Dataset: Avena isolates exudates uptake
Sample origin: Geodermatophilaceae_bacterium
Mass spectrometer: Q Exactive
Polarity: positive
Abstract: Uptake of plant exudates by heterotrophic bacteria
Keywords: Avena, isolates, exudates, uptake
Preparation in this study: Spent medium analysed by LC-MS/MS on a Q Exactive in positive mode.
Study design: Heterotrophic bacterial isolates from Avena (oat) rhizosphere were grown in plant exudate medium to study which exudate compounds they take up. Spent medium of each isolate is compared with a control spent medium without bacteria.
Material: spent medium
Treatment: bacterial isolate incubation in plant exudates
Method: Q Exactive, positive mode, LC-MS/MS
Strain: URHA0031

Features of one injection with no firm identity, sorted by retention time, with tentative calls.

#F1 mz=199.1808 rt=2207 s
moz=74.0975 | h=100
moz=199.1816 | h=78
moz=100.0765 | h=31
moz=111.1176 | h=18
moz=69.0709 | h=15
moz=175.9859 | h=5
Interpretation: Small ions: 111.1176 C8H15+, 100.0765 C5H10NO+, 74.0975 C4H12N+, 69.0709 C5H9+. Formula: undetermined. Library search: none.

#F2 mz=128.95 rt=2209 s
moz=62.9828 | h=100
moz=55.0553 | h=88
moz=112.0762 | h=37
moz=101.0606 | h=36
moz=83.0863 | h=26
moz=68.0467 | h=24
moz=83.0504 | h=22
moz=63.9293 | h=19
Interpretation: Formula: undetermined. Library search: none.

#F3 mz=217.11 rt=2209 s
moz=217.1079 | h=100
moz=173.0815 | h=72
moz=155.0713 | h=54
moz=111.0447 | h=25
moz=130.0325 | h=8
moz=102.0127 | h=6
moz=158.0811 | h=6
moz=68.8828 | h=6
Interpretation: Small ions: 155.0713 C8H11O3+. Formula: undetermined. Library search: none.

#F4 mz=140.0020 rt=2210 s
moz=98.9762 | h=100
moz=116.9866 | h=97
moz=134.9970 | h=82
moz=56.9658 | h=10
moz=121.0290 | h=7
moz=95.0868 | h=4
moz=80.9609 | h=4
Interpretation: Likely inorganic or metal-containing ion. (p = 0.80)

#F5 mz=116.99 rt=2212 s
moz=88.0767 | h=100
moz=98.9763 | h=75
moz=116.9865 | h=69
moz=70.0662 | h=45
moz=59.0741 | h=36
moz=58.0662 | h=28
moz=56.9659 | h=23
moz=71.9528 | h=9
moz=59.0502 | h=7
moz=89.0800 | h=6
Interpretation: Formula: undetermined. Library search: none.

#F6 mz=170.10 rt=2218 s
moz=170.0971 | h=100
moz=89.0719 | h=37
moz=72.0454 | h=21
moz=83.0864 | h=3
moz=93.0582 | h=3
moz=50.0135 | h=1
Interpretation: Small ions: 83.0864 C6H11+. Formula: undetermined. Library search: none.

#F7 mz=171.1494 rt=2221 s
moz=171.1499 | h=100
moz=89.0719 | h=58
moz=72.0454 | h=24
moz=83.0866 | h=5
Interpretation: Small ions: 89.0719 C3H9N2O+, 83.0866 C6H11+, 72.0454 C3H6NO+. Formula: undetermined. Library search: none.

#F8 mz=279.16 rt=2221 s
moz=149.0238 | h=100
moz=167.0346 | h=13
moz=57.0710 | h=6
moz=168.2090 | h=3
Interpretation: Small ions: 57.0710 C4H9+. Formula: undetermined. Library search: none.

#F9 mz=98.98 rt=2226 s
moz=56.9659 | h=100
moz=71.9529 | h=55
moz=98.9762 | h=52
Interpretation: Likely inorganic or metal-containing ion. (p = 0.80)

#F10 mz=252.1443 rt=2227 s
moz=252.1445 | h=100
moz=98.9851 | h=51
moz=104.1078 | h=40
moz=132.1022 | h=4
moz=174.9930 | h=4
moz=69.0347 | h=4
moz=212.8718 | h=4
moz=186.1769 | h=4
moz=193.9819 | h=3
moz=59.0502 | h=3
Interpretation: Small ions: 104.1078 C5H14NO+, 69.0347 C4H5O+, 59.0502 C3H7O+. Possible markers: 104.1078 (choline). Formula: undetermined. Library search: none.

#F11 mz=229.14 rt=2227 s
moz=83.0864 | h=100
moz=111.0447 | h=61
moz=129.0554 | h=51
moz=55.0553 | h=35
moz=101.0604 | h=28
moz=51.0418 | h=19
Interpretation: Formula: undetermined. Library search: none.

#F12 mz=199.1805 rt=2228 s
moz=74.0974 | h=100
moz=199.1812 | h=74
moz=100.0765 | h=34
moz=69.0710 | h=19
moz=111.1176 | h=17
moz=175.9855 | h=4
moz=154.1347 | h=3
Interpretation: Small ions: 111.1176 C8H15+, 100.0765 C5H10NO+, 74.0974 C4H12N+, 69.0710 C5H9+. Formula: undetermined. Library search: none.

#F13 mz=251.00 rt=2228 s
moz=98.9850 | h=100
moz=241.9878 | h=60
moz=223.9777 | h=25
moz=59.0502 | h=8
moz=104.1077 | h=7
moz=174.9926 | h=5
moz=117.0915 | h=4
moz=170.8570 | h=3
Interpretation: Likely inorganic or metal-containing ion. (p = 0.80)

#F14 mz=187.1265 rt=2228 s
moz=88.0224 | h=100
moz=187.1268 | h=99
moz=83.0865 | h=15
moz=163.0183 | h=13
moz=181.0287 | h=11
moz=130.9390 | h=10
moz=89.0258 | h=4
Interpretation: Small ions: 83.0865 C6H11+. Formula: undetermined. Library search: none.

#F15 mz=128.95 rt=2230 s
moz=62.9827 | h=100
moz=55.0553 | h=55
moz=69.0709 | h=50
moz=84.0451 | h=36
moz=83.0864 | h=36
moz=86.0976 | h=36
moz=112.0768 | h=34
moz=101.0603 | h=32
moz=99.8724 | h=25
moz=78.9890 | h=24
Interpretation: Formula: undetermined. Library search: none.

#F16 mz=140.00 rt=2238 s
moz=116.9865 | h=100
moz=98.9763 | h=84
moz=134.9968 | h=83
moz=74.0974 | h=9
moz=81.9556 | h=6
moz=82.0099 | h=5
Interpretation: Likely inorganic or metal-containing ion. (p = 0.80)

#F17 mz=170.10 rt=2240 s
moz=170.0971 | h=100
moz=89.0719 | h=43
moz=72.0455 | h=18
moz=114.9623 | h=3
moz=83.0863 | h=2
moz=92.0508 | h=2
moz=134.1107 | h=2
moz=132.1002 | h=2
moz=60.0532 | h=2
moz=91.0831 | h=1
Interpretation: Small ions: 83.0863 C6H11+. Formula: undetermined. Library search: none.

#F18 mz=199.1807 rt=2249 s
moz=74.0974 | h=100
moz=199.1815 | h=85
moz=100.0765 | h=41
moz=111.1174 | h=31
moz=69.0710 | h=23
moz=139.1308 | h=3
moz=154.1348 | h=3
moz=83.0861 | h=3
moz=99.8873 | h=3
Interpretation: Small ions: 111.1174 C8H15+, 100.0765 C5H10NO+, 74.0974 C4H12N+, 69.0710 C5H9+. Formula: undetermined. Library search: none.

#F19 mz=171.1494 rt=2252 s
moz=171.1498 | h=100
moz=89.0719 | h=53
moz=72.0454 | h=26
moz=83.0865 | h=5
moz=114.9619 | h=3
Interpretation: Small ions: 89.0719 C3H9N2O+, 83.0865 C6H11+, 72.0454 C3H6NO+. Formula: undetermined. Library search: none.

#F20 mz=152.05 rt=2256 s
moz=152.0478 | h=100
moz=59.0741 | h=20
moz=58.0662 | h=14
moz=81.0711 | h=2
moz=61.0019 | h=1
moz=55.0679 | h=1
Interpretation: Small ions: 58.0662 C3H8N+. Formula: undetermined. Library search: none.

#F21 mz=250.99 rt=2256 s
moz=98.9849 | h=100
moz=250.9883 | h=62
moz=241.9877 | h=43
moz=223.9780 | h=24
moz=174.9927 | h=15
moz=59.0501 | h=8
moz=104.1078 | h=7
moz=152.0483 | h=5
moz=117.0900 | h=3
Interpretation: Likely inorganic or metal-containing ion. (p = 0.80)

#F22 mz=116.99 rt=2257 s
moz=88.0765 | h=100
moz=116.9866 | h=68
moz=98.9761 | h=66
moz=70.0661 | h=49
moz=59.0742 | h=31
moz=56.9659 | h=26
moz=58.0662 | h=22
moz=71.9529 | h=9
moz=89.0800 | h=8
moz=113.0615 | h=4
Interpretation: Formula: undetermined. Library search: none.

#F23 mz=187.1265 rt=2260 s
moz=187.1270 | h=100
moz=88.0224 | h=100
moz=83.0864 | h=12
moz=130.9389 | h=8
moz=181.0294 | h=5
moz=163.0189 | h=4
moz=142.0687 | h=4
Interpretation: Small ions: 83.0864 C6H11+. Formula: undetermined. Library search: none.

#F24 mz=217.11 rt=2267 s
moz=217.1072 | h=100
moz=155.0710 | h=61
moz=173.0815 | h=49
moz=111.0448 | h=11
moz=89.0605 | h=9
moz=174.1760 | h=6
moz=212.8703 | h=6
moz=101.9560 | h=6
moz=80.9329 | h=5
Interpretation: Formula: undetermined. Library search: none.

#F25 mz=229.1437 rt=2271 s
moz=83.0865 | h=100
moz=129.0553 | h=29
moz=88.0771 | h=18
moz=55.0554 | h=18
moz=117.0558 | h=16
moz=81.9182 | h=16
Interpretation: Small ions: 129.0553 C6H9O3+, 117.0558 C5H9O3+, 83.0865 C6H11+, 55.0554 C4H7+. Formula: undetermined. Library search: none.

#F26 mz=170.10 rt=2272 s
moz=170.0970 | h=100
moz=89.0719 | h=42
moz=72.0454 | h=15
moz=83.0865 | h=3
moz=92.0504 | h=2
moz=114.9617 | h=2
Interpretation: Small ions: 83.0865 C6H11+. Formula: undetermined. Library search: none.

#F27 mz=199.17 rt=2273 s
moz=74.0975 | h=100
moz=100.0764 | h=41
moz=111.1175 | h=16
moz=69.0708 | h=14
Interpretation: Small ions: 111.1175 C8H15+, 69.0708 C5H9+. Formula: undetermined. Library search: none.

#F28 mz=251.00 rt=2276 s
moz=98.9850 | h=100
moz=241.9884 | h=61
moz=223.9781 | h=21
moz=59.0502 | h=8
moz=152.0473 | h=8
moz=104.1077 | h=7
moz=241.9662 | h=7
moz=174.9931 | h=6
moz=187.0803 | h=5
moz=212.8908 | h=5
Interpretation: Likely inorganic or metal-containing ion. (p = 0.80)

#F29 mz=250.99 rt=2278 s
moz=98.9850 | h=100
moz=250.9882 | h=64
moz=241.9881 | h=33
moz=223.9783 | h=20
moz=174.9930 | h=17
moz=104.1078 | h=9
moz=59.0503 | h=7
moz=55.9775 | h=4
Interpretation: Likely inorganic or metal-containing ion. (p = 0.80)

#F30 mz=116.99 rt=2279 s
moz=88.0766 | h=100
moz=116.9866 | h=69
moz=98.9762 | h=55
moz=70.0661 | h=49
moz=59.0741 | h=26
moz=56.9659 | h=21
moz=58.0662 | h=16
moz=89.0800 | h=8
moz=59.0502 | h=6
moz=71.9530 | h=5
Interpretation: Formula: undetermined. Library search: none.

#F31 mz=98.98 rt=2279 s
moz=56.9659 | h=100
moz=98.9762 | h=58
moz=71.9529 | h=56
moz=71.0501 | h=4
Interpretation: Likely inorganic or metal-containing ion. (p = 0.80)

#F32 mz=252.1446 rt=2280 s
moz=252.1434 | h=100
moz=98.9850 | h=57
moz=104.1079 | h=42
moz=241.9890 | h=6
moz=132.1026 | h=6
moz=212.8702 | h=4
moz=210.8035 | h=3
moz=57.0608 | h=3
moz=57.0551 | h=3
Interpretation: Small ions: 132.1026 C6H14NO2+, 104.1079 C5H14NO+. Possible markers: 104.1079 (choline). Formula: undetermined. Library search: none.

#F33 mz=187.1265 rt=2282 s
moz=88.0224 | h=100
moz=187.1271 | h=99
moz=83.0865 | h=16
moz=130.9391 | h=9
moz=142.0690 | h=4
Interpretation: Small ions: 83.0865 C6H11+. Formula: undetermined. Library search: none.

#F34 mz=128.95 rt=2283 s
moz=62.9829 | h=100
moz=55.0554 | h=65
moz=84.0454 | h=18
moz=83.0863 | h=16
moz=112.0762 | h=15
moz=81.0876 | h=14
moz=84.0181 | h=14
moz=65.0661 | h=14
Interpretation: Formula: undetermined. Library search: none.
